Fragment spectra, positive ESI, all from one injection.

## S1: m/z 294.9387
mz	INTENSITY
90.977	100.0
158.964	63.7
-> Likely inorganic or metal-containing ion. Confidence 0.80. Observed at 7.8 min.

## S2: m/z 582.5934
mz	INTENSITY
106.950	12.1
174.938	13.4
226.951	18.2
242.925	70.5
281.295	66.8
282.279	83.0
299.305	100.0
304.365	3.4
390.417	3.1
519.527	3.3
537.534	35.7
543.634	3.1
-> Mass differences fit C2H7N to 537.534. Tentatively N-[2-(hexadecanoylamino)ethyl]octadecanamide, CCCCCCCCCCCCCCCCCC(=O)NCCNC(=O)CCCCCCCCCCCCCCC or a related isomer (C36H72N2O2, [M+NH4]+). Confidence 0.62. Observed at 7.8 min.
Ranked candidates for C36H72N2O2 [M+NH4]+: N-[2-(hexadecanoylamino)ethyl]octadecanamide, CCCCCCCCCCCCCCCCCC(=O)NCCNC(=O)CCCCCCCCCCCCCCC 0.62; something else 0.38

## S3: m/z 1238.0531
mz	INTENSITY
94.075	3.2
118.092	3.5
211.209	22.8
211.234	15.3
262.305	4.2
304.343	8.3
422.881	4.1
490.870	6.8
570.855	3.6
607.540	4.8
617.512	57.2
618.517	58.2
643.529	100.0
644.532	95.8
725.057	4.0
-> Tentative composition C78H141O10+. This ion alone may not settle the call. Much of the strong signal is not assigned to this ion. Observed at 7.8 min.

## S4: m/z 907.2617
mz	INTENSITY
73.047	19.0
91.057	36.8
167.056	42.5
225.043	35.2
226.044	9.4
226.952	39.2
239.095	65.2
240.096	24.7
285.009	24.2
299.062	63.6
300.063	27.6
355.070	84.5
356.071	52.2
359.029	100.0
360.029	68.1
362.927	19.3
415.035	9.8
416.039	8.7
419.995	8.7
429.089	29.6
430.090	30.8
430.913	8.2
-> Likely siloxane background ion. Confidence 0.95. Observed at 7.8 min.

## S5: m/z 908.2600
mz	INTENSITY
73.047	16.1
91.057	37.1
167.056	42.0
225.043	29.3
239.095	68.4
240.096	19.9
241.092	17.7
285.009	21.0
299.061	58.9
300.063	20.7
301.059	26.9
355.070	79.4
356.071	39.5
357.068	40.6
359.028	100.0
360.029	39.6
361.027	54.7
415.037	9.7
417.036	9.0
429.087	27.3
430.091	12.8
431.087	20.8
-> Likely siloxane background ion. Confidence 0.95. Observed at 7.9 min.

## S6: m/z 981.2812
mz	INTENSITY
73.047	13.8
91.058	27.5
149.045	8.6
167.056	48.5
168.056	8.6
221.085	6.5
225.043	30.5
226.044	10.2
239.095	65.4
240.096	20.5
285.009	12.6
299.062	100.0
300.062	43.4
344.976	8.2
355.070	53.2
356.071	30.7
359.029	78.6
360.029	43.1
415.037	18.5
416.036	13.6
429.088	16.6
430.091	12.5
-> Likely siloxane background ion. Confidence 0.95. Observed at 7.9 min.

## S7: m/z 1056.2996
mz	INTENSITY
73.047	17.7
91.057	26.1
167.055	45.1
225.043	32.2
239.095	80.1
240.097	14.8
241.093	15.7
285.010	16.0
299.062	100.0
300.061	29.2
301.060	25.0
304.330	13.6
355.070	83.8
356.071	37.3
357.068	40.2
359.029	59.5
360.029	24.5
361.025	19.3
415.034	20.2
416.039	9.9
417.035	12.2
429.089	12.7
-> Likely siloxane background ion. Confidence 0.95. Observed at 7.9 min.

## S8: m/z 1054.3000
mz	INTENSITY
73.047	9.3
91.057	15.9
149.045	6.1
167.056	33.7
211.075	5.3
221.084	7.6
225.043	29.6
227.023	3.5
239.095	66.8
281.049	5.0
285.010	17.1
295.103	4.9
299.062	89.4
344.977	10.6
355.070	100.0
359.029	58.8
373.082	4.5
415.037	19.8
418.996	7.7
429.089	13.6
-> Likely siloxane background ion. Confidence 0.95. Observed at 7.9 min.

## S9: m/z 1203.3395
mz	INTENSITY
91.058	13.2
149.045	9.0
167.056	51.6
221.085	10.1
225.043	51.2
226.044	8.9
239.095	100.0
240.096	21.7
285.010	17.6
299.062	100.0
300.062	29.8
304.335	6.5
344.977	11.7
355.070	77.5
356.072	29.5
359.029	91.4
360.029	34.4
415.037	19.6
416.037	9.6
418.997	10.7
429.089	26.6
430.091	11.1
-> Likely siloxane background ion. Confidence 0.95. Observed at 7.9 min.

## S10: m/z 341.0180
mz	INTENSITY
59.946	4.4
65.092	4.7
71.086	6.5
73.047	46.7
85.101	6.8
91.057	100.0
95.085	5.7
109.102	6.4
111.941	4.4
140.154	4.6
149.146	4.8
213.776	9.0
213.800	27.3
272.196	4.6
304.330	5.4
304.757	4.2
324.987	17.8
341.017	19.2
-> Likely metal adduct ion. Confidence 0.82. Observed at 8.0 min.

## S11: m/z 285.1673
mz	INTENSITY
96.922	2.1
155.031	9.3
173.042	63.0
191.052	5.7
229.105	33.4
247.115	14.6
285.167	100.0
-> Mass differences fit C4H8 to 229.105. Formula candidates: C13H26NaO5+ (60% of fragment height). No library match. Observed at 8.1 min.

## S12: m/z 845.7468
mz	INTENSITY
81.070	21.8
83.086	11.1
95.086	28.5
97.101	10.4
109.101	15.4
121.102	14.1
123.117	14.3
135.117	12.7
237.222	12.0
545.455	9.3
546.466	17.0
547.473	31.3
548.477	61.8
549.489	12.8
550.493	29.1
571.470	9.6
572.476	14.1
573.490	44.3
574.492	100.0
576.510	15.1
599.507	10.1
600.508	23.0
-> By mass alone: 123.117 C9H15+, 121.102 C9H13+, 109.101 C8H13+, 95.086 C7H11+, 81.070 C6H9+. Formula: undetermined. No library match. Observed at 8.2 min.

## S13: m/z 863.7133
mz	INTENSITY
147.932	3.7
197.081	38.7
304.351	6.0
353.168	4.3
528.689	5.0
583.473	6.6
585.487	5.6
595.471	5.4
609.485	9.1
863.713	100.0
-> Assigned ions: 595.471 C39H63O4+, 585.487 C38H65O4+, 583.473 C38H63O4+, 197.081 C10H13O4+. Ion C56H95O6+, likely [M+H]+ of C56H94O6; structure open. Class: Glycerolipids. Confidence 0.76. Observed at 8.2 min.

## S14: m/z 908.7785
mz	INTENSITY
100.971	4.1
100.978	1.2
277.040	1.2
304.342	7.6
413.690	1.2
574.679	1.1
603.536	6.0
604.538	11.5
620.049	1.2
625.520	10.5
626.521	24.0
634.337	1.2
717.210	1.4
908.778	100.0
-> Tentative composition C59H103O6+. The selected precursor is its M+1 isotope peak. Observed at 8.5 min.

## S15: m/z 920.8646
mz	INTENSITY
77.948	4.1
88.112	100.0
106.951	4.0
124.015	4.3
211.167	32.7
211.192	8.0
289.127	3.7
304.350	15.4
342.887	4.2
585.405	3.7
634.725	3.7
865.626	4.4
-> Tentative composition C58H114NO6+. Class: Glycerolipids. Confidence 0.82. Observed at 8.5 min.

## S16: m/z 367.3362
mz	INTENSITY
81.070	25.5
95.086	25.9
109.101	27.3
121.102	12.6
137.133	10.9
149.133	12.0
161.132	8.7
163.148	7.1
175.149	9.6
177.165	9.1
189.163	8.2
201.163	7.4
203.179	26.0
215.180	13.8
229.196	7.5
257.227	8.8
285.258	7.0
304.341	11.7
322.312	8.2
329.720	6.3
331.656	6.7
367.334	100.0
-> By mass alone: 149.133 C11H17+, 121.102 C9H13+, 109.101 C8H13+, 95.086 C7H11+, 81.070 C6H9+. Formula candidates: C27H43+ (87% of fragment height). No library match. Observed at 8.9 min.

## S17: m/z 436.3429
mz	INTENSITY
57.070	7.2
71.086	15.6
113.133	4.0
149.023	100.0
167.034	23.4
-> Peaks explained: 167.034 C8H7O4+, 149.023 C8H5O3+. Ion C26H46NO4+, likely [M+NH4]+ of C26H42O4; structure open. Class: Benzene and substituted derivatives. Confidence 0.93. Observed at 9.6 min.
Ranked candidates for C26H42O4 [M+NH4]+: Dinonyl phthalate, CCCCCCCCCOC(=O)c1ccccc1C(=O)OCCCCCCCCC 0.11; Octyl decyl phthalate, CCCCCCCCCCOC(=O)c1ccccc1C(=O)OCCCCCCCC 0.05; 1-O-heptyl 2-O-undecyl benzene-1,2-dicarboxylate, CCCCCCCCCCCOC(=O)c1ccccc1C(=O)OCCCCCCC 0.04; bis(2-ethylheptyl) benzene-1,2-dicarboxylate, CCCCCC(CC)COC(=O)c1ccccc1C(=O)OCC(CC)CCCCC 0.03; something else 0.77

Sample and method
Organism or sample type: Komagataella phaffii
MS platform: Q Exactive HF
Study design: Lipidomics of the yeast Komagataella phaffii was used as a benchmark material to validate lipid class quantification. Six replicate data-dependent runs were acquired with two-dimensional HILIC and reverse-phase LC-MS/MS in positive ion mode. There are no experimental groups to compare.
Sample: method: 2D HILIC-RP LC-MS/MS, positive mode, Q Exactive HF, data-dependent; material: yeast cells lipid extract
Dataset: Komagataella phaffii lipids 2D RP HILIC
Keywords: yeast, RP, HILIC, lipids
